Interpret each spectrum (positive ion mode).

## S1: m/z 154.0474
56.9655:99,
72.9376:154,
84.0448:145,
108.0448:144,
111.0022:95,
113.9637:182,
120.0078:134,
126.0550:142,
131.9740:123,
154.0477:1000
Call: Ion formula C5H9NNaO3+; adduct and structure open. This ion alone may not settle the call. Retention time: 83 s.

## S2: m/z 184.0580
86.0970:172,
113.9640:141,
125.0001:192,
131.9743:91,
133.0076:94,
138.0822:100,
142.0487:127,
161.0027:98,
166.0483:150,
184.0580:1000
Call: Tentative composition C6H11NNaO4+. A better scan would help confirm this. Retention time: 84 s.

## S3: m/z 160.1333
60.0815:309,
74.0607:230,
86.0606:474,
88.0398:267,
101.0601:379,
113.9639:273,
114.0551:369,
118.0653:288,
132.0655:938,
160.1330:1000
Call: Ion formula C8H18NO2+; adduct and structure open. Retention time: 85 s.
Peak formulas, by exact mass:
60.0815 = C3H10N+ (loss of C5H8O2)
74.0607 = C3H8NO+ (loss of C5H10O)
86.0606 = C4H8NO+ (loss of C4H10O)
88.0398 = C3H6NO2+ (loss of C5H12)
101.0601 = C5H9O2+ (loss of C3H9N)
160.1330 = precursor

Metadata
Organism or sample type: Homo sapiens
Study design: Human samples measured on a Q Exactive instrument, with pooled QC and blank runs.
This injection: method: Q Exactive
Study: data grenoble-08-06-2020-blabla
